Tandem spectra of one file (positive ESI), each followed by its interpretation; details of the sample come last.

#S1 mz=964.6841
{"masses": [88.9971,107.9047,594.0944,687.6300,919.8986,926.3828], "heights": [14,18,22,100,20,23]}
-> Tentative composition C51H99NO13P+.
Fragment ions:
687.6300 C48H81NO+•

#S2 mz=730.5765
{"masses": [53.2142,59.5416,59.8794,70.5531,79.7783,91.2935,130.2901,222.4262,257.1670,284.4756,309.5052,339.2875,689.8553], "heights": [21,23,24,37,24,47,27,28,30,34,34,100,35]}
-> Tentative composition C41H81NO7P+. A better scan would help confirm this. Some main peaks are unassigned, so the spectrum may be mixed.

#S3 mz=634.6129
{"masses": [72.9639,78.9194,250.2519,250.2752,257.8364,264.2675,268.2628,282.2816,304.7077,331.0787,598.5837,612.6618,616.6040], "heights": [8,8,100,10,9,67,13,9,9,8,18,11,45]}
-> [M+H]+ of Cer 41:2;O2, C41H79NO3. A better scan would help confirm this.
Fragment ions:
250.2519 C17H32N+
264.2675 C18H34N+
268.2628 C17H34NO+

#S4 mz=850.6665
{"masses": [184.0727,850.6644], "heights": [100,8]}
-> Probably PC O-42:5, C50H92NO7P, as [M+H]+.
Fragment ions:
184.0727 C5H15NO4P+
850.6644 precursor

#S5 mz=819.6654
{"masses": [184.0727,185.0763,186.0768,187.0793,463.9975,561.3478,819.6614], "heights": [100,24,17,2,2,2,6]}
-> Probably PC 38:0, C46H92NO8P, as [M+H]+. The selected precursor is its M+1 isotope peak.

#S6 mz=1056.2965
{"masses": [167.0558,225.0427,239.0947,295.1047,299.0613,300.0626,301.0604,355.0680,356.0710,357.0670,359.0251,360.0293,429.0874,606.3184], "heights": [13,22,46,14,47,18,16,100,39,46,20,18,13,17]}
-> Reads as siloxane background ion.

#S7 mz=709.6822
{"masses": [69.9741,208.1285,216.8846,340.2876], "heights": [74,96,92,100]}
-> Tentative composition C44H89N2O4+. Some main peaks are unassigned, so the spectrum may be mixed.

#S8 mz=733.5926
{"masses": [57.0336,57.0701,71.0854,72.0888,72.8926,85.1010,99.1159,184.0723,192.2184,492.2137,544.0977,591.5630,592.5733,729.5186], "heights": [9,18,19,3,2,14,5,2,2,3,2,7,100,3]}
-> Tentative composition C41H83NO7P+. The selected precursor is its M+1 isotope peak.

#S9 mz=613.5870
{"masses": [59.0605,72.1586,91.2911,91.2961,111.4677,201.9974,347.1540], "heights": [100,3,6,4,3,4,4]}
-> Tentative composition C37H77N2O4+. Another ion of the same compound would help confirm this.
Fragment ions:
59.0605 C2H7N2+

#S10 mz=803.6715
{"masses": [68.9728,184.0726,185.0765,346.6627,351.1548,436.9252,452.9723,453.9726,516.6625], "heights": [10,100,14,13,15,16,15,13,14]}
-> Probably PC O-38:1, C46H92NO7P, as [M+H]+. The selected precursor is its M+1 isotope peak.

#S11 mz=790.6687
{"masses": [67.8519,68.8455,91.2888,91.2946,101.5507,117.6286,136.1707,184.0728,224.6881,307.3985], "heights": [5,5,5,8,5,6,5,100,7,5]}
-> Probably PC O-37:0, C45H92NO7P, as [M+H]+. A better scan would help confirm this.
Fragment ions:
184.0728 C5H15NO4P+

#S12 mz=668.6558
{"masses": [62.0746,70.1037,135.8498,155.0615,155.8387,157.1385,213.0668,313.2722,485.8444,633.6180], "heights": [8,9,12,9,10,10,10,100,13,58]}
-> Tentative composition C42H86NO4+.
Fragment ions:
313.2722 C19H37O3+
633.6180 C42H81O3+ loss of H2O + NH3

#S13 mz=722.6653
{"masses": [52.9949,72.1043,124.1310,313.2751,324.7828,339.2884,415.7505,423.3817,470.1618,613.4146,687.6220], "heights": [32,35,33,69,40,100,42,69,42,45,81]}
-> Ion formula C45H88NO5+; adduct and structure open.

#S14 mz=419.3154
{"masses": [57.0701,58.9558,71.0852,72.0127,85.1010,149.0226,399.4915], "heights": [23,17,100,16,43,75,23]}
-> Candidate ion formulas, none certain: C26H43O4+, score 0.83. The first would be C26H42O4 as [M+H]+. If C26H43O4+: fragment formulas: 149.0226 C8H5O3+, 85.1010 C6H13+, 71.0852 C5H11+, 57.0701 C4H9+.

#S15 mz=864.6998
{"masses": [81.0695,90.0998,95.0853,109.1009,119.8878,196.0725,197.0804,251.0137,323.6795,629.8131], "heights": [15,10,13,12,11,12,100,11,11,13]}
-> Unassigned.

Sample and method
Organism or sample type: Homo sapiens
Acquired on: Thermo Q Exactive Orbitrap
Strain: CWR22res
Genotype: THEM6 overexpression
Extract: butanol-methanol 1:1
Material: prostate cancer cells
Run details: condition: CWR22res_T6_OE; chromatography: Reversed phase; Acquity CSH C18 (100 x 2.1mm, 1.7um)
Data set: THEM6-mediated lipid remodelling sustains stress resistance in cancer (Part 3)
